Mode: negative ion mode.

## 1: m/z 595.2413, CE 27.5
59.0127 28
61.9871 9
71.0128 11
73.0283 7
74.0237 5
75.0075 6
85.0283 8
93.0337 8
96.9592 20
97.0286 22
101.0235 8
119.0494 5
163.0399 5 C9H7O3-
173.0451 15 C7H9O5-
191.0560 19 C7H11O6-
205.0869 10 C12H13O3-
205.1234 33 C13H17O2-
329.1765 100 C20H25O4-
330.1793 10
347.1871 50 C20H27O5-
348.1905 6
371.1866 8 C22H27O5-
C29H39O13-; most likely C29H40O13 as [M-H]-. No structure assigned. Confidence 0.76.

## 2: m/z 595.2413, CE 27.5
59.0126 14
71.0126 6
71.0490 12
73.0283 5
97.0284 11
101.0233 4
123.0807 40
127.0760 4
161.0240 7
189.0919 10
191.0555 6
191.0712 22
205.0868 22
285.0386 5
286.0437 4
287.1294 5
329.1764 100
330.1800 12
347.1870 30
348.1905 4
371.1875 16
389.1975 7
Formula candidates: C30H35N4O9- 0.09. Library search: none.

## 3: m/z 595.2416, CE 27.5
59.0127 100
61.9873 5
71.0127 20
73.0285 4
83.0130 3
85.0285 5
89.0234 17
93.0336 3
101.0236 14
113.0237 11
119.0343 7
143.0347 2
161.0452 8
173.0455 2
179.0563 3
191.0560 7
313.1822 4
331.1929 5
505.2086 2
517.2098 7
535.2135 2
Formula candidates: C30H35N4O9- 0.09. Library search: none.

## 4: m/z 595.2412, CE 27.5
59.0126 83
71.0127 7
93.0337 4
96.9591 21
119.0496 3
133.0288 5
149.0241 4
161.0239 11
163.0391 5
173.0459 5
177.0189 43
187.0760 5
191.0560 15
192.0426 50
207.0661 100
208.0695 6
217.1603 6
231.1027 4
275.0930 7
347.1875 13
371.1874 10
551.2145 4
By mass alone: 173.0459 C7H9O5-. Formula candidates: C30H35N4O9- 0.10. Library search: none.

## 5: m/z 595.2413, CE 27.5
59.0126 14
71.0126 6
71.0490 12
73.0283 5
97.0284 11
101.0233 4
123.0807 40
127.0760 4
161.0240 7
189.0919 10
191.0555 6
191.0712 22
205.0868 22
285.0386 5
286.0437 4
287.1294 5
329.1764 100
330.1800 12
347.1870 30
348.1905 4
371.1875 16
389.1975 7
Formula candidates: C30H35N4O9- 0.09. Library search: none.

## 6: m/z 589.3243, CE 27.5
59.0126 16
61.9871 2
71.0127 5
89.0236 5
101.0235 4
113.0235 3
133.0288 2
161.0245 4
161.0449 4
191.0563 3
195.1388 9 C12H19O2-
223.1339 6 C13H19O3-
253.0932 38 C9H17O8-
271.0244 3
275.2018 6 C18H27O2-
293.2130 100 C18H29O3-
294.2160 11
299.0203 5
A weak lead: MGMG 19:3;O, C28H48O10, [M+HCOO]-. Confidence 0.52.

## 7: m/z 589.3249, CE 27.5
59.0127 16
61.9873 6
71.0128 6
85.0286 2
89.0234 4
101.0235 6
113.0237 4 C5H5O3-
161.0450 2
195.1389 8 C12H19O2-
223.1338 5 C13H19O3-
253.0935 37 C9H17O8-
254.0959 2
275.2024 5 C18H27O2-
293.2133 100 C18H29O3-
294.2166 11
A weak lead: MGMG 19:3;O, C28H48O10, [M+HCOO]-. Confidence 0.53.

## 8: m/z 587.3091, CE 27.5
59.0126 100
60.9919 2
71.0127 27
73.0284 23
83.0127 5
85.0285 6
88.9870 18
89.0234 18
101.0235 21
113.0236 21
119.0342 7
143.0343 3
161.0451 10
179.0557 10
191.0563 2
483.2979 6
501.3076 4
Formula candidates: C30H43N4O8- 0.15. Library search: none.

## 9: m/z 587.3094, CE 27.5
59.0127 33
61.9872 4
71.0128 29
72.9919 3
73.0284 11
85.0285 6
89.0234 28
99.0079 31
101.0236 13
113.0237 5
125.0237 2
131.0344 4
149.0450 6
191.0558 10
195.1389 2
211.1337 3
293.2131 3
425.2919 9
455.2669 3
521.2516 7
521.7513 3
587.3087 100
Formula candidates: C30H43N4O8- 0.10. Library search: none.

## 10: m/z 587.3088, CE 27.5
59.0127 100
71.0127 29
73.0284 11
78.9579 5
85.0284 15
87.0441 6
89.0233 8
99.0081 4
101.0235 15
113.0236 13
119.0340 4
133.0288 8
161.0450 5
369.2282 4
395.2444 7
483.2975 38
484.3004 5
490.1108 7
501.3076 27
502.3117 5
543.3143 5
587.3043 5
Formula candidates: C30H43N4O8- 0.14. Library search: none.

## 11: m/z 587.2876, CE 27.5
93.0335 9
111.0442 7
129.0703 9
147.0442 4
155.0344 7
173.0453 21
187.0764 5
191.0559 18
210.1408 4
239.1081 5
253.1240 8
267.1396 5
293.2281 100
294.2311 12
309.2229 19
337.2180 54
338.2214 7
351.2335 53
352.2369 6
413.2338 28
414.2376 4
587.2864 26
Formula candidates: C33H39N4O6- 0.14. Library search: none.

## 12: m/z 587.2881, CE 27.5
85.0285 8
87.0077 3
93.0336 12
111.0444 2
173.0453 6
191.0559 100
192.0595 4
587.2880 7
Formula candidates: C33H39N4O6- 0.14. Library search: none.

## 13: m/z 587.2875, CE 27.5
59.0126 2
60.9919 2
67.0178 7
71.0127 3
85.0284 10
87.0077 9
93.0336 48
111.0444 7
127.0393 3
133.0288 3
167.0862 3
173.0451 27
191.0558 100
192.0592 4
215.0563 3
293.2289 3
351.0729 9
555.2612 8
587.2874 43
Formula candidates: C33H39N4O6- 0.10. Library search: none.

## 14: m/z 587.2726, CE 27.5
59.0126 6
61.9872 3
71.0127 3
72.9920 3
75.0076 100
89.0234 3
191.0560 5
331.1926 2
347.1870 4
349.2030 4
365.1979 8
Formula candidates: C29H39N4O9- 0.10. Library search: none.

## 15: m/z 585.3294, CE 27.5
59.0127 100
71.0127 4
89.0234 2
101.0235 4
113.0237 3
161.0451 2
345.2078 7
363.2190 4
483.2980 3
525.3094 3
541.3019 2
Formula candidates: C31H45N4O7- 0.17. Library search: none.

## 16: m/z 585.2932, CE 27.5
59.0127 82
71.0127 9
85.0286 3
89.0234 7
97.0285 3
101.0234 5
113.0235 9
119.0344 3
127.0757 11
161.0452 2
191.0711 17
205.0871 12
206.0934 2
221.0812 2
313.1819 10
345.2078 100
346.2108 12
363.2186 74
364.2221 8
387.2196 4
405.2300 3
Formula candidates: C30H41N4O8- 0.11. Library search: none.

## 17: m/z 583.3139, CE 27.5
59.0127 100
61.9872 2
69.0335 3
71.0127 6
73.0285 2
85.0285 4
101.0234 3
113.0236 8
133.0284 3
143.0343 6
161.0239 3
191.0558 5 C7H11O6-
275.2392 3
319.2286 69 C20H31O3-
320.2317 9
343.2291 5 C22H31O3-
361.2388 2
583.3148 2 C31H43N4O7- precursor
Ion formula probably C31H43N4O7-. Confidence 0.51.

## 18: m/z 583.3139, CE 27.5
59.0127 100
61.9872 2
69.0335 3
71.0127 6
73.0285 2
85.0285 4
101.0234 3
113.0236 8
133.0284 3
143.0343 6
161.0239 3
191.0558 5 C7H11O6-
275.2392 3
319.2286 69 C20H31O3-
320.2317 9
343.2291 5 C22H31O3-
361.2388 2
583.3148 2 C31H43N4O7- precursor
Ion formula probably C31H43N4O7-. Confidence 0.51.

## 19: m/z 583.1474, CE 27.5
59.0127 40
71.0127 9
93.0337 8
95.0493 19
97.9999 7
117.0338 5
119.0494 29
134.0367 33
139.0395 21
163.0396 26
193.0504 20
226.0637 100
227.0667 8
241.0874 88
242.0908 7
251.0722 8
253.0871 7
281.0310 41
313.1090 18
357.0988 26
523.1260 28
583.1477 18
Precursor loses C2H4O2 to 523.1260. Formula candidates: C30H23N4O9- 0.11. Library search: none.

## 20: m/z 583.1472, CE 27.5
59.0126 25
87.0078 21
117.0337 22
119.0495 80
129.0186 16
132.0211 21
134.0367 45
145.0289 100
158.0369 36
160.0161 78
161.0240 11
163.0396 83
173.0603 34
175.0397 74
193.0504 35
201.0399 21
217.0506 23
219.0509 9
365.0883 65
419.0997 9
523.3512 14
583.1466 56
Formula candidates: C30H23N4O9- 0.10. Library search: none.

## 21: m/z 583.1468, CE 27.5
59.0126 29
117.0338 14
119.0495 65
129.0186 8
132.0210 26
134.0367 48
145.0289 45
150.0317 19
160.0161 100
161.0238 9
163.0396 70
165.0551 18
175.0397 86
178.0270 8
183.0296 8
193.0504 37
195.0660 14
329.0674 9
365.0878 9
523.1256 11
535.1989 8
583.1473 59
Precursor loses C2H4O2 to 523.1256. Formula candidates: C30H23N4O9- 0.10. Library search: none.

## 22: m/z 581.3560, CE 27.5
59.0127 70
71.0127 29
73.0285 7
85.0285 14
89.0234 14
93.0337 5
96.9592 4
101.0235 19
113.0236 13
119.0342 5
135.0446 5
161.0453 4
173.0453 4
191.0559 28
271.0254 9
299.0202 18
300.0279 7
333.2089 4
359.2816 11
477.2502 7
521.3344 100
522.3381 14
Precursor loses C2H4O2 to 521.3344. Formula candidates: C29H49N4O8- 0.23. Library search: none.

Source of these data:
Species named by the depositors: Solidago canadensis
Acquired on: Q Exactive
Data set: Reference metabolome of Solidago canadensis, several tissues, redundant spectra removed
